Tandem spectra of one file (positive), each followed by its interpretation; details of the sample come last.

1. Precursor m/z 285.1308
81.0704 (I=2) [C6H9+]
85.0653 (I=3) [C5H9O+]
95.0860 (I=2) [C7H11+]
97.0651 (I=2) [C6H9O+]
107.0859 (I=3) [C8H11+]
109.0652 (I=3) [C7H9O+]
111.0808 (I=2) [C7H11O+]
114.0665 (I=5)
119.0854 (I=2) [C9H11+]
121.1013 (I=3) [C9H13+]
123.0806 (I=5) [C8H11O+]
141.0912 (I=2) [C8H13O2+]
149.0964 (I=3) [C10H13O+]
151.1119 (I=2) [C10H15O+]
163.1118 (I=3) [C11H15O+]
167.1066 (I=3) [C10H15O2+]
183.1015 (I=2) [C10H15O3+]
189.1275 (I=2)
205.1225 (I=2)
209.1165 (I=2)
223.1328 (I=2)
249.1121 (I=2)
249.1487 (I=2)
251.1278 (I=3)
251.1644 (I=3)
252.1710 (I=5)
267.1585 (I=3)
285.1308 (I=100) [precursor]
Best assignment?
Likely formula C12H22O6 ([M+Na]+, ion C12H22NaO6+). This ion alone may not settle the call. Estimated probability 0.93. Observed at 2.9 min.

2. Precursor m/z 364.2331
67.0548 (I=46) [C5H7+]
76.8787 (I=41)
79.0548 (I=45) [C6H7+]
81.0706 (I=76) [C6H9+]
91.8879 (I=56)
93.0703 (I=83) [C7H9+]
97.0653 (I=85) [C6H9O+]
99.0443 (I=62) [C5H7O2+]
101.9184 (I=50)
107.0860 (I=73) [C8H11+]
121.1013 (I=94) [C9H13+]
123.0807 (I=74) [C8H11O+]
131.0853 (I=62) [C10H11+]
135.0804 (I=57) [C9H11O+]
145.1013 (I=55) [C11H13+]
147.0811 (I=45) [C10H11O+]
152.0568 (I=100)
155.1067 (I=42) [C9H15O2+]
161.0963 (I=66) [C11H13O+]
163.1118 (I=79) [C11H15O+]
165.0907 (I=49) [C10H13O2+]
213.7594 (I=46)
242.0153 (I=50)
245.1389 (I=78) [C12H21O5+]
301.1639 (I=56)
323.2433 (I=65)
328.6811 (I=50)
359.2726 (I=52)
Identity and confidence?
Ion formula probably C17H34NO7+. This ion alone may not settle the call. Estimated probability 0.80. Observed at 3.0 min.

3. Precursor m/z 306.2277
71.0497 (I=28) [C4H7O+]
81.0705 (I=49) [C6H9+]
93.0704 (I=44) [C7H9+]
95.0495 (I=35) [C6H7O+]
95.0861 (I=85) [C7H11+]
97.0652 (I=60) [C6H9O+]
99.0444 (I=29) [C5H7O2+]
107.0861 (I=31) [C8H11+]
109.0651 (I=39) [C7H9O+]
109.1016 (I=32) [C8H13+]
111.0808 (I=35) [C7H11O+]
123.0807 (I=55) [C8H11O+]
125.0963 (I=34) [C8H13O+]
135.0807 (I=28) [C9H11O+]
137.0459 (I=25)
137.0962 (I=36) [C9H13O+]
147.1167 (I=28) [C11H15+]
149.0962 (I=53) [C10H13O+]
155.1067 (I=35) [C9H15O2+]
167.1068 (I=35) [C10H15O2+]
177.0912 (I=37)
183.1378 (I=100)
205.1221 (I=30)
235.1699 (I=44) [C15H23O2+]
243.1590 (I=65) [C13H23O4+]
254.0223 (I=25)
271.1915 (I=36) [C15H27O4+]
289.1413 (I=47)
What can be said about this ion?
Ion formula probably C15H32NO5+. A better scan would help confirm this. Estimated probability 0.69. Observed at 3.0 min.

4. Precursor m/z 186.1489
55.0551 (I=10) [C4H7+]
55.9352 (I=14)
67.0550 (I=52) [C5H7+]
71.0499 (I=21) [C4H7O+]
72.0814 (I=9)
79.0550 (I=5) [C6H7+]
81.0705 (I=100) [C6H9+]
82.0738 (I=6)
83.0861 (I=7) [C6H11+]
84.9603 (I=7)
85.0654 (I=34) [C5H9O+]
91.0547 (I=14) [C7H7+]
98.0968 (I=5)
105.0705 (I=4) [C8H9+]
105.9352 (I=7)
107.0859 (I=10) [C8H11+]
109.0651 (I=6) [C7H9O+]
109.1016 (I=16) [C8H13+]
115.1232 (I=6)
119.9755 (I=8)
123.1170 (I=33) [C9H15+]
128.9509 (I=7)
133.1013 (I=29) [C10H13+]
135.9458 (I=5)
151.1119 (I=17) [C10H15O+]
163.9402 (I=14)
169.1223 (I=13) [C10H17O2+]
186.1494 (I=5) [precursor]
Best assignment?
Likely formula C10H16O2 ([M+NH4]+, ion C10H20NO2+). Estimated probability 0.80. Observed at 3.0 min.

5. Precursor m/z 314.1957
71.0499 (I=14) [C4H7O+]
74.0971 (I=29)
81.0705 (I=9) [C6H9+]
86.0971 (I=10)
93.0704 (I=11) [C7H9+]
95.0861 (I=11) [C7H11+]
97.0654 (I=10) [C6H9O+]
99.0446 (I=57) [C5H7O2+]
107.0860 (I=13) [C8H11+]
109.0652 (I=12) [C7H9O+]
111.0808 (I=9) [C7H11O+]
119.0858 (I=9) [C9H11+]
123.0808 (I=17) [C8H11O+]
125.0601 (I=15) [C7H9O2+]
125.0964 (I=8) [C8H13O+]
127.0756 (I=21) [C7H11O2+]
127.1119 (I=15) [C8H15O+]
135.0805 (I=12) [C9H11O+]
137.0963 (I=10) [C9H13O+]
149.0598 (I=16) [C9H9O2+]
153.0912 (I=8) [C9H13O2+]
155.1068 (I=14) [C9H15O2+]
165.0911 (I=16) [C10H13O2+]
169.0861 (I=9) [C9H13O3+]
183.1017 (I=100) [C10H15O3+]
261.1486 (I=9) [C16H21O3+]
277.1796 (I=8)
314.1962 (I=25) [precursor]
Identity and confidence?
Ion formula probably C16H28NO5+. Estimated probability 0.59. Observed at 3.0 min.

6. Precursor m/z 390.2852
57.0707 (I=11) [C4H9+]
71.0863 (I=15) [C5H11+]
72.0815 (I=14)
122.0272 (I=4)
149.0234 (I=100) [C8H5O3+]
150.0269 (I=5)
167.0340 (I=8) [C8H7O4+]
274.1105 (I=5)
291.1954 (I=5) [C18H27O3+]
292.1212 (I=9)
Best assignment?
Ion formula probably C20H40NO6+. A better scan would help confirm this. Estimated probability 0.76. Observed at 3.0 min.

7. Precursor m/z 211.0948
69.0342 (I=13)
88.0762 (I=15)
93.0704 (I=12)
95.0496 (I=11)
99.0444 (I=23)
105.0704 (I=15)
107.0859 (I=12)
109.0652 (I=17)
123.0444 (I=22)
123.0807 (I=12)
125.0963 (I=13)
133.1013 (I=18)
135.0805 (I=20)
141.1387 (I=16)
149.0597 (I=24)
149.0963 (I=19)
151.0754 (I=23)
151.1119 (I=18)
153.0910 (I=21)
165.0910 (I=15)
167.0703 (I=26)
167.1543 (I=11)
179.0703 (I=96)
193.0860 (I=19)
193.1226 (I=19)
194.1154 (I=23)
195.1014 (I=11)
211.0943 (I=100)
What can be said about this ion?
Ion formula probably C9H16NaO4+. A better scan would help confirm this. Observed at 3.0 min.

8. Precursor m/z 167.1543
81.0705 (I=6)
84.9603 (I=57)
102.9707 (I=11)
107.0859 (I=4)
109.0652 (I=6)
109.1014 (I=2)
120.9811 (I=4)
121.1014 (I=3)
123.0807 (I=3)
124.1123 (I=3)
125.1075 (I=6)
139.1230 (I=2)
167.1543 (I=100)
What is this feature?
Ion formula probably C10H19N2+. This spectrum alone may not be enough to confirm it. Observed at 3.0 min.

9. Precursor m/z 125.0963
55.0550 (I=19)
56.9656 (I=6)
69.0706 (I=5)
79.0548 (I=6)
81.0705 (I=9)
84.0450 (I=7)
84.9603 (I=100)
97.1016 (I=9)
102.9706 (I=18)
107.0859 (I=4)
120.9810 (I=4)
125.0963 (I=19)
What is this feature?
Likely formula C8H12O ([M+H]+, ion C8H13O+). Much of the strong signal is not assigned to this ion. Observed at 3.1 min.

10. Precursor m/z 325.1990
59.0500 (I=13) [C3H7O+]
85.0655 (I=4) [C5H9O+]
93.0704 (I=3) [C7H9+]
95.0861 (I=3) [C7H11+]
97.0653 (I=2) [C6H9O+]
99.0446 (I=6) [C5H7O2+]
107.0858 (I=3) [C8H11+]
109.0652 (I=4) [C7H9O+]
111.0808 (I=2) [C7H11O+]
115.0757 (I=2) [C6H11O2+]
117.0913 (I=4) [C6H13O2+]
121.1015 (I=2) [C9H13+]
123.0809 (I=4) [C8H11O+]
125.0962 (I=3) [C8H13O+]
127.0756 (I=2) [C7H11O2+]
133.1013 (I=4) [C10H13+]
135.0807 (I=3) [C9H11O+]
143.1069 (I=2) [C8H15O2+]
149.0961 (I=3) [C10H13O+]
151.1116 (I=2) [C10H15O+]
153.0909 (I=2) [C9H13O2+]
163.1118 (I=3) [C11H15O+]
168.1383 (I=3)
189.1274 (I=2) [C13H17O+]
209.1538 (I=3) [C13H21O2+]
289.1797 (I=2)
291.1954 (I=3)
325.1987 (I=100) [precursor]
Which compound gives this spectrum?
Ion formula probably C16H30NaO5+. This ion alone may not settle the call. Estimated probability 0.71. Observed at 3.1 min.

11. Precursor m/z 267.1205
69.0343 (I=16) [C4H5O+]
71.0499 (I=9) [C4H7O+]
93.0704 (I=7) [C7H9+]
95.0497 (I=7) [C6H7O+]
95.0860 (I=8) [C7H11+]
97.0654 (I=7) [C6H9O+]
99.0446 (I=67) [C5H7O2+]
107.0861 (I=8) [C8H11+]
109.0653 (I=7) [C7H9O+]
111.0808 (I=7) [C7H11O+]
119.0858 (I=10) [C9H11+]
123.0808 (I=12) [C8H11O+]
127.0756 (I=10) [C7H11O2+]
135.0806 (I=9) [C9H11O+]
137.0963 (I=8) [C9H13O+]
145.1012 (I=11) [C11H13+]
149.0963 (I=15) [C10H13O+]
163.1120 (I=7) [C11H15O+]
167.1068 (I=10) [C10H15O2+]
173.0965 (I=11) [C12H13O+]
181.1222 (I=8) [C11H17O2+]
189.1279 (I=10)
191.1068 (I=10) [C12H15O2+]
209.1173 (I=16) [C12H17O3+]
231.1378 (I=13)
245.0701 (I=8)
249.1490 (I=11)
267.1205 (I=100) [precursor]
What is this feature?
Likely formula C12H20O5 ([M+Na]+, ion C12H20NaO5+). Estimated probability 0.83. Observed at 3.1 min.

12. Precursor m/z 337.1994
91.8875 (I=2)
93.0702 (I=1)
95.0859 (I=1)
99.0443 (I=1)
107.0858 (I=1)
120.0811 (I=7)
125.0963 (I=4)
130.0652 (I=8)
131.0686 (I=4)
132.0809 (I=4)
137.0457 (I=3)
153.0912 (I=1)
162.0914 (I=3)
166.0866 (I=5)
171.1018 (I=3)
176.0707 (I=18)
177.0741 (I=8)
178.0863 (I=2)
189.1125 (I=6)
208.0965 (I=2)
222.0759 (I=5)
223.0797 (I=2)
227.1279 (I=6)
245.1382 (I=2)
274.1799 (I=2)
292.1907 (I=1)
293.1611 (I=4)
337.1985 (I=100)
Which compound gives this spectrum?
Small ions: 171.1018 C9H15O3+, 162.0914 C10H12NO+, 153.0912 C9H13O2+, 137.0457 C5H5N4O+, 132.0809 C9H10N+, 130.0652 C9H8N+, 125.0963 C8H13O+, 120.0811 C8H10N+, 107.0858 C8H11+, 99.0443 C5H7O2+, 95.0859 C7H11+, 93.0702 C7H9+. Possible markers: 130.0652 (indole methylene), 120.0811 (phenylalanine immonium). No confident formula. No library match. Observed at 3.1 min.

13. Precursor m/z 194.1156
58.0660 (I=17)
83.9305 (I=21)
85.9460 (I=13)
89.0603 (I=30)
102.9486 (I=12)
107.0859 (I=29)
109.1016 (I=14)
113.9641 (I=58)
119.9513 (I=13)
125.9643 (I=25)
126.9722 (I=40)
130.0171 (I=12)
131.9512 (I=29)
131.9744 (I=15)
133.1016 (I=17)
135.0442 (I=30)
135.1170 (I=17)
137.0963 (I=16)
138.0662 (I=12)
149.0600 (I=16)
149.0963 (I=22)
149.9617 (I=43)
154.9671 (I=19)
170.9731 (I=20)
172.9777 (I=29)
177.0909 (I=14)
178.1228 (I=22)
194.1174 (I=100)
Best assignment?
Likely inorganic or metal-containing ion. A better scan would help confirm this. Estimated probability 0.78. Observed at 3.1 min.

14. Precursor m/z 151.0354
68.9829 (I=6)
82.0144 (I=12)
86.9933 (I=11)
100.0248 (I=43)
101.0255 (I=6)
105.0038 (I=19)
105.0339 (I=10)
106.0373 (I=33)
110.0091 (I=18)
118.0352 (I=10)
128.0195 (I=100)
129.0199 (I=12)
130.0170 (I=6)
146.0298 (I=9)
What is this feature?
Likely magnesium adduct ion: MgC5H7N2O2+. Estimated probability 0.79. Observed at 3.2 min.

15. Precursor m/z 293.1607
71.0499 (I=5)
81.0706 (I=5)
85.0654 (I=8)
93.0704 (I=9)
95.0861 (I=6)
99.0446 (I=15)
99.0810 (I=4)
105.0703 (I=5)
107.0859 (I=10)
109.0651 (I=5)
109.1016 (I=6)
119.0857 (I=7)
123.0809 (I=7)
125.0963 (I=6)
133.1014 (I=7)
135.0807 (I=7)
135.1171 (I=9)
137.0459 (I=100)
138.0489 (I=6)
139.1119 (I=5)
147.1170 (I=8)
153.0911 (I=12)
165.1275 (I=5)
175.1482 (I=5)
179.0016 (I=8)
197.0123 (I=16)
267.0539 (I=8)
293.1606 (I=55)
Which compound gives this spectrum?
Formula candidates: C14H21N4O3+, score 0.87. The first would be C14H20N4O3 as [M+H]+. Under C14H21N4O3+: peaks explained: 165.1275 C11H17O+, 153.0911 C9H13O2+, 147.1170 C11H15+, 139.1119 C9H15O+, 137.0459 C5H5N4O+, 135.1171 C10H15+, 135.0807 C9H11O+, 133.1014 C10H13+, 125.0963 C8H13O+, 123.0809 C8H11O+, 119.0857 C9H11+, 109.1016 C8H13+, 109.0651 C7H9O+, 107.0859 C8H11+, 105.0703 C8H9+, 99.0810 C6H11O+, 99.0446 C5H7O2+, 95.0861 C7H11+, 93.0704 C7H9+, 85.0654 C5H9O+, 81.0706 C6H9+, 71.0499 C4H7O+. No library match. Observed at 3.2 min.

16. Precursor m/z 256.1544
74.0971 (I=79)
81.0705 (I=5) [C6H9+]
95.0860 (I=26) [C7H11+]
97.0653 (I=7) [C6H9O+]
99.0445 (I=5) [C5H7O2+]
101.0602 (I=12) [C5H9O2+]
105.0340 (I=16) [C7H5O+]
106.0374 (I=5)
119.0859 (I=5) [C9H11+]
121.1014 (I=16) [C9H13+]
123.0810 (I=7) [C8H11O+]
129.0551 (I=9) [C6H9O3+]
140.0683 (I=4)
141.0911 (I=20) [C8H13O2+]
149.0598 (I=100)
150.0632 (I=9)
159.1166 (I=5) [C12H15+]
163.1116 (I=9) [C11H15O+]
165.0912 (I=4) [C10H13O2+]
179.1070 (I=5) [C11H15O2+]
181.1223 (I=19) [C11H17O2+]
183.1018 (I=8) [C10H15O3+]
203.1069 (I=8) [C13H15O2+]
205.1226 (I=4)
211.0965 (I=5) [C11H15O4+]
221.1173 (I=8) [C13H17O3+]
223.1329 (I=7)
241.1432 (I=16)
Which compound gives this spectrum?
Ion formula probably C13H22NO4+. Estimated probability 0.84. Observed at 3.2 min.

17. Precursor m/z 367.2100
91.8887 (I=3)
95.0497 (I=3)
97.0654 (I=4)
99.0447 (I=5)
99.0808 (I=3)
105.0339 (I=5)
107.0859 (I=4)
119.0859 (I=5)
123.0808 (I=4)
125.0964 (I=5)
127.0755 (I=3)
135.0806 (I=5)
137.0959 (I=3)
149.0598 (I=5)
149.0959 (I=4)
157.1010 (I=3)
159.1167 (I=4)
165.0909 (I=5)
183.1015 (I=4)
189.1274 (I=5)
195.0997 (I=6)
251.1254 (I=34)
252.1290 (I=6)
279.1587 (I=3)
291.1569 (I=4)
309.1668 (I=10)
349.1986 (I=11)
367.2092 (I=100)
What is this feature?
Likely magnesium adduct ion: MgC16H36O5Cl+. Estimated probability 0.67. Observed at 3.2 min.

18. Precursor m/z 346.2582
95.0861 (I=26) [C7H11+]
99.0445 (I=70) [C5H7O2+]
105.0339 (I=42) [C7H5O+]
107.0860 (I=49) [C8H11+]
109.0652 (I=25) [C7H9O+]
111.0808 (I=26) [C7H11O+]
119.0860 (I=29) [C9H11+]
123.0806 (I=48) [C8H11O+]
125.0964 (I=63) [C8H13O+]
127.0756 (I=37) [C7H11O2+]
133.1014 (I=24) [C10H13+]
137.0960 (I=35) [C9H13O+]
143.1066 (I=43) [C8H15O2+]
147.1169 (I=40) [C11H15+]
149.0964 (I=59) [C10H13O+]
153.0909 (I=48) [C9H13O2+]
167.1068 (I=78) [C10H15O2+]
175.1484 (I=26) [C13H19+]
193.1590 (I=28)
195.1015 (I=44)
211.1332 (I=29)
275.1647 (I=40)
275.2003 (I=34) [C18H27O2+]
281.1752 (I=36)
293.1749 (I=90)
293.2112 (I=35) [C18H29O3+]
311.1857 (I=59)
329.1955 (I=100)
What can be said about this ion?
Likely formula C18H32O5 ([M+NH4]+, ion C18H36NO5+). Estimated probability 0.82. Observed at 3.2 min.

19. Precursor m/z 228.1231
105.0339 (I=26) [C7H5O+ benzoyl]
149.0598 (I=100) [C9H9O2+]
150.0631 (I=12)
Annotation?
Likely 2-(2-Hydroxyethoxy)ethyl benzoate, O=C(OCCOCCO)c1ccccc1 (C11H14O4, [M+NH4]+). Likely class: Benzene and substituted derivatives. Estimated probability 0.82. Observed at 3.2 min.
Possible structures for C11H14O4 [M+NH4]+ (probability): 2-(2-Hydroxyethoxy)ethyl benzoate, O=C(OCCOCCO)c1ccccc1 (0.82); something else (0.18)

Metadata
Species: Homo sapiens
Instrument: Q Exactive
Study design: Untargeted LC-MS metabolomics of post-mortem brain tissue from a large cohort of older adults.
Material: brain tissue
Project: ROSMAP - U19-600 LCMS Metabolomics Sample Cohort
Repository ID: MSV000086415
